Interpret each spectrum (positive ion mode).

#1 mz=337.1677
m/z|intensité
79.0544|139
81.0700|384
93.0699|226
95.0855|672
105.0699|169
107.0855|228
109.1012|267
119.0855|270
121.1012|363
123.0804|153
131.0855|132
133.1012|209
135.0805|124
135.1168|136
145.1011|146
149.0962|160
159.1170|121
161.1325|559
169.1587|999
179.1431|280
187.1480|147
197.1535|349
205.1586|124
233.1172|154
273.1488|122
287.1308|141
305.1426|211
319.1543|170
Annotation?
Precursor loses CH4O to 305.1426. Formula candidates: C15H29O6S+ (96% of fragment height); C18H26ClN2O2+ (92% of fragment height). Top candidate: [M+H]+ of C15H28O6S. If C15H29O6S+: fragment formulas: 305.1426 C14H25O5S+, 287.1308 C14H23O4S+, 233.1172 C14H17O3+, 205.1586 C14H21O+, 197.1535 C12H21O2+, 187.1480 C14H19+, 179.1431 C12H19O+, 169.1587 C11H21O+, 161.1325 C12H17+, 159.1170 C12H15+, 149.0962 C10H13O+, 145.1011 C11H13+, 135.1168 C10H15+, 135.0805 C9H11O+, 133.1012 C10H13+, 131.0855 C10H11+, 123.0804 C8H11O+, 119.0855 C9H11+, 109.1012 C8H13+, 107.0855 C8H11+, 105.0699 C8H9+, 95.0855 C7H11+, 93.0699 C7H9+, 81.0700 C6H9+, 79.0544 C6H7+. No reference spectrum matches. Retention time: 6.9 min.

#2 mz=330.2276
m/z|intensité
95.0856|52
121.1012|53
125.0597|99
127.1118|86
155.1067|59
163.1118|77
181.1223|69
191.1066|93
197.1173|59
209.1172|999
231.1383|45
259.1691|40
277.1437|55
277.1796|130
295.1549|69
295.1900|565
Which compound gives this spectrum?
Ion C17H32NO5+, likely [M+NH4]+ of C17H28O5; structure open. Much of the strong signal is not assigned to this ion. Retention time: 6.9 min.

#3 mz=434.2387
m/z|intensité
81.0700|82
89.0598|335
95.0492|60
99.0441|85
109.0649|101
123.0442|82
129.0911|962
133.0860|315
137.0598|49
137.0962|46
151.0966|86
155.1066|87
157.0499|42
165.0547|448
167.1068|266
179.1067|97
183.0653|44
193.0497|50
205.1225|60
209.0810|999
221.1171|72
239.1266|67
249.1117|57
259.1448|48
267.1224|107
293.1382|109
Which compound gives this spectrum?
Ion C20H36NO9+, likely [M+NH4]+ of C20H32O9; structure open. This scan alone may not settle the call. Retention time: 6.9 min.
Assigned peaks: 221.1171 C13H17O3+ | 209.0810 C11H13O4+ | 205.1225 C13H17O2+ | 193.0497 C10H9O4+ | 183.0653 C9H11O4+ | 179.1067 C11H15O2+ | 167.1068 C10H15O2+ | 165.0547 C9H9O3+ | 157.0499 C7H9O4+ | 155.1066 C9H15O2+ | 151.0966 C6H15O4+ | 137.0962 C9H13O+ | 137.0598 C8H9O2+ | 133.0860 C6H13O3+ | 129.0911 C7H13O2+ | 123.0442 C7H7O2+ | 109.0649 C7H9O+ | 99.0441 C5H7O2+ | 95.0492 C6H7O+ | 89.0598 C4H9O2+ | 81.0700 C6H9+

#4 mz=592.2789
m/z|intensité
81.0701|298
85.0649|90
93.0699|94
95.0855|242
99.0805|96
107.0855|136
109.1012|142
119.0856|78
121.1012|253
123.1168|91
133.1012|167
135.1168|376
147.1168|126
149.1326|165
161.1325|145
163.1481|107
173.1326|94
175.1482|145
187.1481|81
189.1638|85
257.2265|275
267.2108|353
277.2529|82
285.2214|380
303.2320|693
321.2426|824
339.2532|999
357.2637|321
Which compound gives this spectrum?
Low-mass fragments fit 173.1326 C13H17+, 163.1481 C12H19+, 161.1325 C12H17+, 149.1326 C11H17+, 147.1168 C11H15+, 135.1168 C10H15+, 133.1012 C10H13+, 123.1168 C9H15+, 119.0856 C9H11+, 109.1012 C8H13+, 107.0855 C8H11+, 99.0805 C6H11O+, 95.0855 C7H11+, 93.0699 C7H9+, 85.0649 C5H9O+, 81.0701 C6H9+. Formula candidates: C27H46NO11S+ (100% of fragment height). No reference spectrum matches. Retention time: 6.9 min.

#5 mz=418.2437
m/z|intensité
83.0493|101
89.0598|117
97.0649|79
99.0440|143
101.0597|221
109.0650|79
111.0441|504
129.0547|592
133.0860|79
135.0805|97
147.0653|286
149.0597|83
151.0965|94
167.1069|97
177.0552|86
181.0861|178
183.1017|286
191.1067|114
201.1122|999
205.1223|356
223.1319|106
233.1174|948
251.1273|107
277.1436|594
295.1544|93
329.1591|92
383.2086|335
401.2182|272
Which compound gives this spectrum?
Ion formula C20H36NO8+; adduct and structure open. This scan alone may not settle the call. Retention time: 6.9 min.
Assigned peaks: 401.2182 C20H33O8+ | 329.1591 C16H25O7+ | 205.1223 C13H17O2+ | 201.1122 C10H17O4+ | 191.1067 C12H15O2+ | 183.1017 C10H15O3+ | 181.0861 C10H13O3+ | 177.0552 C10H9O3+ | 167.1069 C10H15O2+ | 151.0965 C6H15O4+ | 149.0597 C9H9O2+ | 147.0653 C6H11O4+ | 135.0805 C9H11O+ | 133.0860 C6H13O3+ | 129.0547 C6H9O3+ | 111.0441 C6H7O2+ | 109.0650 C7H9O+ | 101.0597 C5H9O2+ | 99.0440 C5H7O2+ | 97.0649 C6H9O+ | 89.0598 C4H9O2+ | 83.0493 C5H7O+

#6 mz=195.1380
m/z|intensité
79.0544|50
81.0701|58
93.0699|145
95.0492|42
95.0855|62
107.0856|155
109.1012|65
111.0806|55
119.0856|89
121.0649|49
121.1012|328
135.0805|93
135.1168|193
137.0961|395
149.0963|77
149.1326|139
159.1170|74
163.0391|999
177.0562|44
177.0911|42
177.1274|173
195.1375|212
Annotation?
Ion formula C12H19O2+; adduct and structure open. Retention time: 7.0 min.
Assigned peaks: 195.1375 C12H19O2+ (precursor) | 177.1274 C12H17O+ | 159.1170 C12H15+ | 149.1326 C11H17+ | 149.0963 C10H13O+ | 137.0961 C9H13O+ | 135.1168 C10H15+ | 135.0805 C9H11O+ | 121.0649 C8H9O+ | 119.0856 C9H11+ | 111.0806 C7H11O+ | 109.1012 C8H13+ | 107.0856 C8H11+ | 95.0855 C7H11+ | 95.0492 C6H7O+ | 93.0699 C7H9+ | 81.0701 C6H9+ | 79.0544 C6H7+

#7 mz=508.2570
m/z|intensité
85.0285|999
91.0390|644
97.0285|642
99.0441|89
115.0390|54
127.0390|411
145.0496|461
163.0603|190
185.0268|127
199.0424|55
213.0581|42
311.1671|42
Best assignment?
Ion C23H42NO9S+, likely [M+NH4]+ of C23H38O9S; structure open. Retention time: 7.0 min.
Assigned peaks: 311.1671 C17H27O3S+ | 213.0581 C10H13O3S+ | 199.0424 C9H11O3S+ | 185.0268 C8H9O3S+ | 163.0603 C6H11O5+ | 145.0496 C6H9O4+ | 127.0390 C6H7O3+ | 115.0390 C5H7O3+ | 99.0441 C5H7O2+ | 97.0285 C5H5O2+ | 91.0390 C3H7O3+ | 85.0285 C4H5O2+
Candidates for C23H38O9S [M+NH4]+, with the chance of each: O=S(=O)(O)c1ccc(CCCCCCCCCCCOC2OC(CO)C(O)C(O)C2O)cc1 (in silico) 16% | something else 84%

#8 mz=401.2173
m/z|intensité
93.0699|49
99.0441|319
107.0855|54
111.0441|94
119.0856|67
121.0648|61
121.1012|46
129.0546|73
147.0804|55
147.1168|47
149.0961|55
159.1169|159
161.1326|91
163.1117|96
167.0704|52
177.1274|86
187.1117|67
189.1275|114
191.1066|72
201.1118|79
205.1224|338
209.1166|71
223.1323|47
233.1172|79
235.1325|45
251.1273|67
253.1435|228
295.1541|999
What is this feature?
Ion C20H33O8+, likely [M+H]+ of C20H32O8; structure open. Retention time: 7.0 min.
Assigned peaks: 295.1541 C16H23O5+ | 253.1435 C14H21O4+ | 251.1273 C14H19O4+ | 235.1325 C14H19O3+ | 223.1323 C13H19O3+ | 209.1166 C12H17O3+ | 205.1224 C13H17O2+ | 201.1118 C10H17O4+ | 191.1066 C12H15O2+ | 189.1275 C13H17O+ | 187.1117 C13H15O+ | 177.1274 C12H17O+ | 167.0704 C9H11O3+ | 163.1117 C11H15O+ | 161.1326 C12H17+ | 159.1169 C12H15+ | 149.0961 C10H13O+ | 147.1168 C11H15+ | 147.0804 C10H11O+ | 129.0546 C6H9O3+ | 121.0648 C8H9O+ | 119.0856 C9H11+ | 111.0441 C6H7O2+ | 107.0855 C8H11+ | 99.0441 C5H7O2+ | 93.0699 C7H9+

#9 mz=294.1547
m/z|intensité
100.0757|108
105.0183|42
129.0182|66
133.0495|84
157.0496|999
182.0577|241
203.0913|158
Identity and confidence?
[M+NH4]+ of C12H20O7, probably Triethyl citrate, CCOC(=O)CC(O)(CC(=O)OCC)C(=O)OCC. Likely class: Carboxylic acids and derivatives. Retention time: 7.0 min.
Assigned peaks: 203.0913 C9H15O5+ | 182.0577 C9H10O4+• | 157.0496 C7H9O4+ | 133.0495 C5H9O4+ | 129.0182 C5H5O4+ | 105.0183 C3H5O4+
Candidates for C12H20O7 [M+NH4]+, with the chance of each: Triethyl citrate, CCOC(=O)CC(O)(CC(=O)OCC)C(=O)OCC 87% | something else 13%

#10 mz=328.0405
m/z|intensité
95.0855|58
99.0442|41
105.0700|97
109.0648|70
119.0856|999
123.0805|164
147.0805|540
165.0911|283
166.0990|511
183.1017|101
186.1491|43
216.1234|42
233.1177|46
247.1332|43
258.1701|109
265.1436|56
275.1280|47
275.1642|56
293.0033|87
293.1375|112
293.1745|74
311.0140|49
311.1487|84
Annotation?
Low-mass fragments fit 123.0805 C8H11O+, 119.0856 C9H11+, 109.0648 C7H9O+, 105.0700 C8H9+, 95.0855 C7H11+. Formula candidates: C14H15ClNO4S+ (68% of fragment height). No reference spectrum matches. Retention time: 7.0 min.

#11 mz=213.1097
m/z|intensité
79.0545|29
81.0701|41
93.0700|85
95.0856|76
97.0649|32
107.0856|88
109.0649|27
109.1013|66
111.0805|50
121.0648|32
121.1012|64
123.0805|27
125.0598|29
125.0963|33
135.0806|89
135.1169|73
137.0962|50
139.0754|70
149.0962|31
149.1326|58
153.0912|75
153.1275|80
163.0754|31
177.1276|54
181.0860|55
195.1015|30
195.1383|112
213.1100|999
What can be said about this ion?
Ion formula probably C9H18NaO4+. Retention time: 7.1 min.
Assigned peaks: 213.1100 C9H18NaO4+ (precursor) | 153.0912 C9H13O2+ | 139.0754 C8H11O2+ | 137.0962 C9H13O+ | 135.0806 C9H11O+ | 125.0963 C8H13O+ | 125.0598 C7H9O2+ | 123.0805 C8H11O+ | 121.0648 C8H9O+ | 111.0805 C7H11O+ | 109.1013 C8H13+ | 109.0649 C7H9O+ | 107.0856 C8H11+ | 97.0649 C6H9O+ | 95.0856 C7H11+ | 93.0700 C7H9+ | 81.0701 C6H9+ | 79.0545 C6H7+

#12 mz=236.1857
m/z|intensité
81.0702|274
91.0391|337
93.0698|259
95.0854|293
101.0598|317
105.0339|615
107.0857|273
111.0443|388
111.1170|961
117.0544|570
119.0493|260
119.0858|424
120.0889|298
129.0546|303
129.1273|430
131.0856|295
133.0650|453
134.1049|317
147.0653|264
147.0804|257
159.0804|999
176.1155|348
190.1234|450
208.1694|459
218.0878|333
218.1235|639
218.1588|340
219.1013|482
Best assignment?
Ion formula C11H26NO4+; adduct and structure open. This scan alone may not settle the call. Retention time: 7.1 min.

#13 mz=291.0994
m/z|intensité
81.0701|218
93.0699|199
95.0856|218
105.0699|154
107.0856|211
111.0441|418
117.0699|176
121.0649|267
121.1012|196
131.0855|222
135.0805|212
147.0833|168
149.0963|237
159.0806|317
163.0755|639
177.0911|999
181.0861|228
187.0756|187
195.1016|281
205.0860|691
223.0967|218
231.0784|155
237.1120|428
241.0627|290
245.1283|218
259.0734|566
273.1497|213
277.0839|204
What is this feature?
Probably not a sample metabolite as such: calcium adduct ion, CaC10H21NO6+. Retention time: 7.1 min.

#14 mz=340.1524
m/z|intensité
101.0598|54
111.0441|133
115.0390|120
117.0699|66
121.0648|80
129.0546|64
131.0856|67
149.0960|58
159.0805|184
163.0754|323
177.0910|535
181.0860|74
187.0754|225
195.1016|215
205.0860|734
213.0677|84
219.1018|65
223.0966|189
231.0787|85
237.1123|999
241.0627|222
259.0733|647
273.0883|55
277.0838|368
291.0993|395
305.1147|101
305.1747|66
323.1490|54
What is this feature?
Ion formula probably C14H27ClNO6+. Retention time: 7.1 min.
Assigned peaks: 305.1147 C14H22ClO5+ | 291.0993 C13H20ClO5+ | 277.0838 C12H18ClO5+ | 273.0883 C13H18ClO4+ | 259.0733 C12H16ClO4+ | 241.0627 C12H14ClO3+ | 231.0787 C11H16ClO3+ | 213.0677 C11H14ClO2+ | 195.1016 C11H15O3+ | 187.0754 C12H11O2+ | 181.0860 C10H13O3+ | 177.0910 C11H13O2+ | 163.0754 C10H11O2+ | 159.0805 C11H11O+ | 149.0960 C10H13O+ | 131.0856 C10H11+ | 129.0546 C6H9O3+ | 121.0648 C8H9O+ | 117.0699 C9H9+ | 115.0390 C5H7O3+ | 111.0441 C6H7O2+ | 101.0598 C5H9O2+

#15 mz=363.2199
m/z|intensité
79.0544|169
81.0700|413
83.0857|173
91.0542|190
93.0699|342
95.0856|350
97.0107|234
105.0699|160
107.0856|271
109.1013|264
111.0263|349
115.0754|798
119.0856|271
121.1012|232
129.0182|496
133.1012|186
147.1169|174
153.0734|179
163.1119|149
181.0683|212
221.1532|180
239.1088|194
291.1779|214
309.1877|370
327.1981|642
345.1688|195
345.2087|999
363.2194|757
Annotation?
Ion formula probably C18H35O5S+. The call may need more than this one scan. Retention time: 7.2 min.
Assigned peaks: 363.2194 C18H35O5S+ (precursor) | 345.2087 C18H33O4S+ | 327.1981 C18H31O3S+ | 309.1877 C18H29O2S+ | 291.1779 C18H27OS+ | 181.0683 C10H13OS+ | 163.1119 C11H15O+ | 153.0734 C9H13S+ | 147.1169 C11H15+ | 133.1012 C10H13+ | 129.0182 C5H5O4+ | 119.0856 C9H11+ | 115.0754 C6H11O2+ | 111.0263 C6H7S+ | 109.1013 C8H13+ | 107.0856 C8H11+ | 105.0699 C8H9+ | 97.0107 C5H5S+ | 95.0856 C7H11+ | 93.0699 C7H9+ | 91.0542 C7H7+ | 83.0857 C6H11+ | 81.0700 C6H9+ | 79.0544 C6H7+

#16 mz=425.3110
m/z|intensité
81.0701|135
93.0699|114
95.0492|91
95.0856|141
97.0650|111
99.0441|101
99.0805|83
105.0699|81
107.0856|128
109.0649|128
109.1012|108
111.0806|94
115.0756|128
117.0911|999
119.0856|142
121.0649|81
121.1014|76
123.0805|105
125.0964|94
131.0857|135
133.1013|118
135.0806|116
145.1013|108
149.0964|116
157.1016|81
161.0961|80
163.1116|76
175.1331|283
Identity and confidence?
Likely PPG (7), CC(O)COC(C)COC(C)COC(C)COC(C)COC(C)COC(C)CO or a close isomer (C21H44O8, [M+H]+). Likely class: Organooxygen compounds. Retention time: 7.2 min.
Assigned peaks: 175.1331 C9H19O3+ | 163.1116 C11H15O+ | 161.0961 C11H13O+ | 157.1016 C12H13+ | 149.0964 C10H13O+ | 145.1013 C11H13+ | 135.0806 C9H11O+ | 133.1013 C10H13+ | 131.0857 C10H11+ | 125.0964 C8H13O+ | 123.0805 C8H11O+ | 121.0649 C8H9O+ | 119.0856 C9H11+ | 117.0911 C6H13O2+ | 115.0756 C6H11O2+ | 111.0806 C7H11O+ | 109.1012 C8H13+ | 109.0649 C7H9O+ | 107.0856 C8H11+ | 105.0699 C8H9+ | 99.0805 C6H11O+ | 99.0441 C5H7O2+ | 97.0650 C6H9O+ | 95.0856 C7H11+ | 95.0492 C6H7O+ | 93.0699 C7H9+ | 81.0701 C6H9+
Candidates for C21H44O8 [M+H]+, with the chance of each: PPG (7), CC(O)COC(C)COC(C)COC(C)COC(C)COC(C)COC(C)CO 29% | CC(O)COCC(C)OCC(C)OCC(C)OCC(C)OCC(C)OCC(C)O 5% | OCCCOCCCOCCCOCCCOCCCOCCCOCCCO 4% | something else 62%

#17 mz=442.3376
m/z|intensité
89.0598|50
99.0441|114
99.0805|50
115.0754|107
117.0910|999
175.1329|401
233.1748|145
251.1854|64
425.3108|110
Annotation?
[M+NH4]+ of C21H44O8, probably PPG (7), CC(O)COC(C)COC(C)COC(C)COC(C)COC(C)COC(C)CO. Likely class: Organooxygen compounds. Retention time: 7.2 min.
Assigned peaks: 425.3108 C21H45O8+ | 251.1854 C12H27O5+ | 233.1748 C12H25O4+ | 175.1329 C9H19O3+ | 117.0910 C6H13O2+ | 115.0754 C6H11O2+ | 99.0805 C6H11O+ | 99.0441 C5H7O2+ | 89.0598 C4H9O2+ (piece *COC(C)CO)
Candidates for C21H44O8 [M+NH4]+, with the chance of each: PPG (7), CC(O)COC(C)COC(C)COC(C)COC(C)COC(C)COC(C)CO 75% | CC(O)COCC(C)OCC(C)OCC(C)OCC(C)OCC(C)OCC(C)O 4% | something else 21%

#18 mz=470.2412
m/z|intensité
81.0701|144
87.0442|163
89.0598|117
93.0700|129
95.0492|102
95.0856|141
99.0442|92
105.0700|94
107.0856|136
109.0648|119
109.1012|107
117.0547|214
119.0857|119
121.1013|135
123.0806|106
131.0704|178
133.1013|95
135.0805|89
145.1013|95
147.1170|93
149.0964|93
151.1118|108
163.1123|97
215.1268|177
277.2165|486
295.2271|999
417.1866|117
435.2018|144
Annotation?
Low-mass fragments fit 163.1123 C11H15O+, 151.1118 C10H15O+, 149.0964 C10H13O+, 147.1170 C11H15+, 145.1013 C11H13+, 135.0805 C9H11O+, 133.1013 C10H13+, 131.0704 C6H11O3+, 123.0806 C8H11O+, 119.0857 C9H11+, 117.0547 C5H9O3+, 109.1012 C8H13+, 109.0648 C7H9O+, 107.0856 C8H11+, 105.0700 C8H9+, 99.0442 C5H7O2+, 95.0856 C7H11+, 95.0492 C6H7O+, 93.0700 C7H9+, 89.0598 C4H9O2+, 87.0442 C4H7O2+, 81.0701 C6H9+. Formula: undetermined. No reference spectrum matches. Retention time: 7.2 min.

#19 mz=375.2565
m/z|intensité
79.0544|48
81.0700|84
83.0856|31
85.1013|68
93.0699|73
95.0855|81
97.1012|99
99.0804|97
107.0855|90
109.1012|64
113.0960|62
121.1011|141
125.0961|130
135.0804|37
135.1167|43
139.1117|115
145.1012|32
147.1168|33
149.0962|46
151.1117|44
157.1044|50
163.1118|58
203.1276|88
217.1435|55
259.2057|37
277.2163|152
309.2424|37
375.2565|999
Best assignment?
Formula candidates: C20H39O4S+ (100% of fragment height). Top candidate: [M+H]+ of C20H38O4S. If C20H39O4S+: peaks explained: 309.2424 C19H33O3+, 277.2163 C18H29O2+, 259.2057 C18H27O+, 217.1435 C11H21O4+, 203.1276 C10H19O4+, 163.1118 C11H15O+, 157.1044 C9H17S+, 151.1117 C10H15O+, 149.0962 C10H13O+, 147.1168 C11H15+, 145.1012 C11H13+, 139.1117 C9H15O+, 135.1167 C10H15+, 135.0804 C9H11O+, 125.0961 C8H13O+, 113.0960 C7H13O+, 109.1012 C8H13+, 107.0855 C8H11+, 99.0804 C6H11O+, 97.1012 C7H13+, 95.0855 C7H11+, 93.0699 C7H9+, 85.1013 C6H13+, 83.0856 C6H11+, 81.0700 C6H9+, 79.0544 C6H7+. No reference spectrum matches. Retention time: 7.3 min.

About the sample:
Source given for the study: environmental samples
Acquired on: Q Exactive
Study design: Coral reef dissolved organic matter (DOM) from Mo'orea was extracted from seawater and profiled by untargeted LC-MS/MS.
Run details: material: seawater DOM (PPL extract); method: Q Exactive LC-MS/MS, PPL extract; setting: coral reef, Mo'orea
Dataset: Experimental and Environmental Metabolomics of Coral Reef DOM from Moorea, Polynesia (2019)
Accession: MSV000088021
